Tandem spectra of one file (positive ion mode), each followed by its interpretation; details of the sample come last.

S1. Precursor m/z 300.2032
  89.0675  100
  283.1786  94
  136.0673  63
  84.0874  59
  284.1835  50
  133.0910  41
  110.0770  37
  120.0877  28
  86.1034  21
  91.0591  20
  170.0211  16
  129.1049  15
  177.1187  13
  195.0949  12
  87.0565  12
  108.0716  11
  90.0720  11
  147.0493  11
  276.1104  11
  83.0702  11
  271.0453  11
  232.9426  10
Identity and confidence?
Neutral losses: NH3 to 283.1786. RT = 2.3 min

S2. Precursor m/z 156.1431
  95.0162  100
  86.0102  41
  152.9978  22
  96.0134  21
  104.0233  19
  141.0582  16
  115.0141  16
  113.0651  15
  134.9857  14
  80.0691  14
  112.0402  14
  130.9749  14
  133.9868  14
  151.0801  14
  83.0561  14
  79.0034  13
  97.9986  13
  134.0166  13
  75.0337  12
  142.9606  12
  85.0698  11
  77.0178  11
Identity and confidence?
Not annotated. RT = 2.5 min

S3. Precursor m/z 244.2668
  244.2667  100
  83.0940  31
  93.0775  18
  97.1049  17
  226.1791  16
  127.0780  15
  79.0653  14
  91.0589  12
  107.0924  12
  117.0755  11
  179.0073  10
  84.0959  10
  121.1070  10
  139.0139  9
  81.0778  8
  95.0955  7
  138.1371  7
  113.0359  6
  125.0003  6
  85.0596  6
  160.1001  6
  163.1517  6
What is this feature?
Not annotated. RT = 2.6 min

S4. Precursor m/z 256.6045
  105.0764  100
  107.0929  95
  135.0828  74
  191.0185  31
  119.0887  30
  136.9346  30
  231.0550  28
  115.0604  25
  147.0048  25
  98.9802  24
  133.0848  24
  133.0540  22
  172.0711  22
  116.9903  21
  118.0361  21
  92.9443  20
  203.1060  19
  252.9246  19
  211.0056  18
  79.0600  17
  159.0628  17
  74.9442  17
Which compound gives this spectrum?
Not annotated. RT = 2.8 min

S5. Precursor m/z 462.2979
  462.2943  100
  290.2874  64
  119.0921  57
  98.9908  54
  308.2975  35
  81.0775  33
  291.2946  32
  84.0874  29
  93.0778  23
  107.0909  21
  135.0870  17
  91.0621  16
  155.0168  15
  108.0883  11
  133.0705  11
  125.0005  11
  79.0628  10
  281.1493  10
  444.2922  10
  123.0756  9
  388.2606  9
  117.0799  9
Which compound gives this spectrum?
Neutral losses: H2O to 444.2922. RT = 3.0 min

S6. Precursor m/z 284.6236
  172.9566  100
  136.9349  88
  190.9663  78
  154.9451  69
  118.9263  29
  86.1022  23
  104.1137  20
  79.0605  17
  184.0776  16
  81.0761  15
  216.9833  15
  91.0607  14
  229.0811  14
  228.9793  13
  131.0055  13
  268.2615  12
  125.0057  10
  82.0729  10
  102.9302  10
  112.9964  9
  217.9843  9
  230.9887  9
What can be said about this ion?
Reads as inorganic or metal-containing ion. RT = 3.0 min

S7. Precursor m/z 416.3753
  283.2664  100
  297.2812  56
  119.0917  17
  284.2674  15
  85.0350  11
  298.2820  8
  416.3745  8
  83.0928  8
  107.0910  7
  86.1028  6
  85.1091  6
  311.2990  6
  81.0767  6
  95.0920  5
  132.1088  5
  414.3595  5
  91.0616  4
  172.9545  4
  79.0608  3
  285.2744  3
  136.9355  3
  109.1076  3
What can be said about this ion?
Formula candidates: C24H50NO4+ (score 0.14, explains 31%). RT = 3.1 min

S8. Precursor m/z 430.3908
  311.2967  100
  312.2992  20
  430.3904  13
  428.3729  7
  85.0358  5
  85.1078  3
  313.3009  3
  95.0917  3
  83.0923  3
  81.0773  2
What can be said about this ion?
Tentatively bis(2-hydroxyethyl)-methyl-(2-octadecanoyloxyethyl)azanium, CCCCCCCCCCCCCCCCCC(=O)OCC[N+](C)(CCO)CCO or a related isomer (C25H52NO4, [M]+). RT = 3.2 min.
Chance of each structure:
- bis(2-hydroxyethyl)-methyl-(2-octadecanoyloxyethyl)azanium, CCCCCCCCCCCCCCCCCC(=O)OCC[N+](C)(CCO)CCO as [M]+ (0.61)
- 2-(2-prop-2-enoxyethoxy)ethyl octadecanoate, C=CCOCCOCCOC(=O)CCCCCCCCCCCCCCCCC as [M+NH4]+ (0.04)
- 2-[2-[2-(methylamino)ethoxy]ethoxy]ethyl octadecanoate, CCCCCCCCCCCCCCCCCC(=O)OCCOCCOCCNC as [M+H]+ (0.03)
- none of these (0.32)
Annotated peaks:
- 430.3904 C25H52NO4+ precursor
- 311.2967 C20H39O2+

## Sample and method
Species: Mus musculus
MS platform: impact
Study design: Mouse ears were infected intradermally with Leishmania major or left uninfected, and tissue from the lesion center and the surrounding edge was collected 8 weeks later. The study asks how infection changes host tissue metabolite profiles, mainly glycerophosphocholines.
Extract: organic (dichloromethane:methanol 3:1)
Time: 8 weeks post-infection
Treatment: uninfected control
Material: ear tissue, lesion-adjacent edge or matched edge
Dataset: Leishmania major ear infection Apr 2017
Accession: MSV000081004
